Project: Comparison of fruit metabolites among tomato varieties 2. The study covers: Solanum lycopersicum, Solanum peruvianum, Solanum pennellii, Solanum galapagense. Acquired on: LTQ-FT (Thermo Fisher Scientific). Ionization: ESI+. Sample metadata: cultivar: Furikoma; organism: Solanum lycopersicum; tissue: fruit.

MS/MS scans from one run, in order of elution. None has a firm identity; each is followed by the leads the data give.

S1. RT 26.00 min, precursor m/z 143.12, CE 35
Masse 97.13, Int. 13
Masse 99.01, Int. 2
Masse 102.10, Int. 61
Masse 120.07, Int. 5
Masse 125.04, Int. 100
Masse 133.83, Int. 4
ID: Ion formula probably C7H15N2O+.

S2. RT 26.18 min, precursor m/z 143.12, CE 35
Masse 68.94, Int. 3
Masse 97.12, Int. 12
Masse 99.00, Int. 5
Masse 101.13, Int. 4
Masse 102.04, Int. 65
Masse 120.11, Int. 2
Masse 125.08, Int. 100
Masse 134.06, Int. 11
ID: Ion formula probably C7H15N2O+.

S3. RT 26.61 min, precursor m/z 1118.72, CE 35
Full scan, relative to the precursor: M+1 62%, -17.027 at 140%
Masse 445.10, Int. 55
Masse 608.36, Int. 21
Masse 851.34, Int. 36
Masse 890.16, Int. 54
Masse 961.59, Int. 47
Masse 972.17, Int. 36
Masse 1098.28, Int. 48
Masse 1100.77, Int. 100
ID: Ion formula probably C60H96N9O11+. Another ion of the same compound would help confirm this.

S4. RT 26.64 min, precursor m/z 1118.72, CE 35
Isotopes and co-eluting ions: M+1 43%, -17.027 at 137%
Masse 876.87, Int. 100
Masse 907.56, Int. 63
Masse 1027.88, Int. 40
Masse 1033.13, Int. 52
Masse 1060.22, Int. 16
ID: Ion formula probably C60H96N9O11+. Another ion of the same compound would help confirm this.

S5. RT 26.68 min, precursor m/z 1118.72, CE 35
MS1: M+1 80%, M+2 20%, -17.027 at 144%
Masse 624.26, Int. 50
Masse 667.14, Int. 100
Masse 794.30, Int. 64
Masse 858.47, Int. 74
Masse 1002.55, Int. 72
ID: Ion formula probably C60H96N9O11+. Another ion of the same compound would help confirm this.

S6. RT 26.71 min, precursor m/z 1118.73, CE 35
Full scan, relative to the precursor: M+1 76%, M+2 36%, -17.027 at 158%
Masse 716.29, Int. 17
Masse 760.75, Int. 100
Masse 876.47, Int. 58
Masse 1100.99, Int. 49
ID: Ion formula probably C60H96N9O11+. Another ion of the same compound would help confirm this.

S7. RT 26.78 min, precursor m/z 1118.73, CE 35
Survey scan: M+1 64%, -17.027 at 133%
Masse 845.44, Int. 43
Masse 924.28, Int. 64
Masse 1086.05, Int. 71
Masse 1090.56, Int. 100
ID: Ion formula probably C60H96N9O11+. Another ion of the same compound would help confirm this.

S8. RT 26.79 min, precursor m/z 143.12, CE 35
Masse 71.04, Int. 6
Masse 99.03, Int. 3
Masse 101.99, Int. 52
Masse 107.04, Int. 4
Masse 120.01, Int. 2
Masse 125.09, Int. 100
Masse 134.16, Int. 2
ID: Ion formula probably C7H15N2O+.

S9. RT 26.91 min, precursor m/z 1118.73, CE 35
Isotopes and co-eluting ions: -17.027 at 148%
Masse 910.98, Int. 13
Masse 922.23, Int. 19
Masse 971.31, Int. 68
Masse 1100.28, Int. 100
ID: Ion formula probably C60H96N9O11+. Another ion of the same compound would help confirm this.

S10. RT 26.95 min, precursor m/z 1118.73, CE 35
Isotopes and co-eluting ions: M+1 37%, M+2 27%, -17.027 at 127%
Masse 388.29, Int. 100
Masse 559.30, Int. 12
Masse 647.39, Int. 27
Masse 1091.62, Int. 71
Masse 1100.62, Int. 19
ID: [M+NH4]+ of C60H92N8O11; a weak lead is Aureobasidin A, CCC(C)C1NC(=O)C2CCCN2C(=O)C(Cc2ccccc2)N(C)C(=O)C(Cc2ccccc2)NC(=O)C(C(C)C)N(C)C(=O)C(C(C)CC)OC(=O)C(C(C)(C)O)N(C)C(=O)C(CC(C)C)NC(=O)C(C(C)C)N(C)C1=O or something close to it. Another ion of the same compound would help confirm this.

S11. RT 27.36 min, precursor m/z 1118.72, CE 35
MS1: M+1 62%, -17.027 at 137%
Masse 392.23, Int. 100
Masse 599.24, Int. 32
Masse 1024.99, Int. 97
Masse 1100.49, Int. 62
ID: Ion formula probably C60H96N9O11+. Another ion of the same compound would help confirm this.

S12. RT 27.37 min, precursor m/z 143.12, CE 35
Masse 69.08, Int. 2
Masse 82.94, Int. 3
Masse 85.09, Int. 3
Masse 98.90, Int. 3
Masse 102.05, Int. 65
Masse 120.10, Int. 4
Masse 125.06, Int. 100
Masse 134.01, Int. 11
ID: Ion formula probably C7H15N2O+.

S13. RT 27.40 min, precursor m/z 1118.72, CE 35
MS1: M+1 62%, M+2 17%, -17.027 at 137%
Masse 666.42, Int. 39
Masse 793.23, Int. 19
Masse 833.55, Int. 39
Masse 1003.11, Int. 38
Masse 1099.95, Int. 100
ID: Ion formula probably C60H96N9O11+. Another ion of the same compound would help confirm this.

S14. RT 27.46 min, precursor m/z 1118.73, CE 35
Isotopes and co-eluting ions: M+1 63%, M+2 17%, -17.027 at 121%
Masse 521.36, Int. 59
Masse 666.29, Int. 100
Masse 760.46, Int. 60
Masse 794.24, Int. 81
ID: Ion formula probably C60H96N9O11+. Another ion of the same compound would help confirm this.

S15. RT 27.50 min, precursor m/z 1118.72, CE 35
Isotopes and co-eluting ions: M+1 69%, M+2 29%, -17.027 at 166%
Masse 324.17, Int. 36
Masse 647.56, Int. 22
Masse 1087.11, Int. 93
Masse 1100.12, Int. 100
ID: Ion formula probably C60H96N9O11+. Another ion of the same compound would help confirm this.

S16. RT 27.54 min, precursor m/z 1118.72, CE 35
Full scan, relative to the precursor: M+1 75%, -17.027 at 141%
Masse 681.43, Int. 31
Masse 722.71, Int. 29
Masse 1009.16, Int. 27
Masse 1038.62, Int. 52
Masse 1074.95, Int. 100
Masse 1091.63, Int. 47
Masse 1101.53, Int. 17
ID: Ion formula probably C60H96N9O11+. Another ion of the same compound would help confirm this.

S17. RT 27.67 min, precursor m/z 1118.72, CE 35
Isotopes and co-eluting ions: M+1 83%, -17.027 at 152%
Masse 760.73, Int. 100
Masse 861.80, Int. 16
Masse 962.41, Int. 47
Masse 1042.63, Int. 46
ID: Ion formula probably C60H96N9O11+. Another ion of the same compound would help confirm this.

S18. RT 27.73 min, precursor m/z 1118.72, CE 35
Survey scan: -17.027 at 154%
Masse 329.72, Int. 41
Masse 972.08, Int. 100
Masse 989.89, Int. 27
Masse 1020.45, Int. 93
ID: Ion formula probably C60H96N9O11+. Another ion of the same compound would help confirm this.

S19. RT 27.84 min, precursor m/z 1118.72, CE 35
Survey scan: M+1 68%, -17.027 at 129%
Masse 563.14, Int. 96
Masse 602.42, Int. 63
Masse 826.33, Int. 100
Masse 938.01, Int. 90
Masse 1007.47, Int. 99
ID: Ion formula probably C60H96N9O11+. Another ion of the same compound would help confirm this.

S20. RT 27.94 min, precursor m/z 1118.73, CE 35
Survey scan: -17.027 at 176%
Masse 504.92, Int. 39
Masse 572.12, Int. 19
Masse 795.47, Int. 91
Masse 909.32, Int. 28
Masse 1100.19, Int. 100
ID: Ion formula probably C60H96N9O11+. Another ion of the same compound would help confirm this.

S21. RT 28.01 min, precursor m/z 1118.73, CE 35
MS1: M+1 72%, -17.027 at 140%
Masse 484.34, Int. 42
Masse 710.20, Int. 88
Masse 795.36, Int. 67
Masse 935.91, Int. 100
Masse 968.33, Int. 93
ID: Ion formula probably C60H96N9O11+. Another ion of the same compound would help confirm this.

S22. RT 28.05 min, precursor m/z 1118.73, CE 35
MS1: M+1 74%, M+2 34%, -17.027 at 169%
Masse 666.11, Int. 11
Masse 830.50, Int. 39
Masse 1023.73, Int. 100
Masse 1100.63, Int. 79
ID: Ion formula probably C60H96N9O11+. Another ion of the same compound would help confirm this.

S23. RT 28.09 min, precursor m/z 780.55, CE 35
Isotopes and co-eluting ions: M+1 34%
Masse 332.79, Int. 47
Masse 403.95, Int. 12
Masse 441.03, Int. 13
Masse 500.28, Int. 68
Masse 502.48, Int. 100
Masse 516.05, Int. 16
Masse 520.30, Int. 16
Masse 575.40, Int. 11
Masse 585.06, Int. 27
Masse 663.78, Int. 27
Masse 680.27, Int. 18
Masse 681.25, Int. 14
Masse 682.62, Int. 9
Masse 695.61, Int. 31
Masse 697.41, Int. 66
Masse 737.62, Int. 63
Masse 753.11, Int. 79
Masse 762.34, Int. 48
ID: Tentatively the lipid PC 36:5 (C44H79NO8P, [M]+).

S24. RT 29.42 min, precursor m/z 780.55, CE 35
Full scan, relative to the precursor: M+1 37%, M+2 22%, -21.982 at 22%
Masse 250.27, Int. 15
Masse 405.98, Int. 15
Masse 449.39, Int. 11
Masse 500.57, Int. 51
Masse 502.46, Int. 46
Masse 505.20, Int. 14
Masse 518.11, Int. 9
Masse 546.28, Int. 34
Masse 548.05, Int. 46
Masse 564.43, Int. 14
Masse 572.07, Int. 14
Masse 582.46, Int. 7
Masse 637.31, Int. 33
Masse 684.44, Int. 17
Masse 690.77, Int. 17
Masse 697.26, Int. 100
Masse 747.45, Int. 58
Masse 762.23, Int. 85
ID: Ion formula probably C42H80NNaO8P+. Another ion of the same compound would help confirm this.

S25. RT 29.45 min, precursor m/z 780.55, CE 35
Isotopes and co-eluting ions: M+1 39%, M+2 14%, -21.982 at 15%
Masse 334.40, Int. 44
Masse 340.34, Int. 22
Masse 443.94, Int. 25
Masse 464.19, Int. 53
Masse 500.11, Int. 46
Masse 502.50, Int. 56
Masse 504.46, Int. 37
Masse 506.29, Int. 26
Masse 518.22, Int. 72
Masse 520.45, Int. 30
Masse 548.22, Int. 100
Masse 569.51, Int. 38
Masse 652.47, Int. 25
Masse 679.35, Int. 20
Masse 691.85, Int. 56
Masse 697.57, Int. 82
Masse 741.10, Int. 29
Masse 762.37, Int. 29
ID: Ion formula probably C42H80NNaO8P+. Another ion of the same compound would help confirm this.
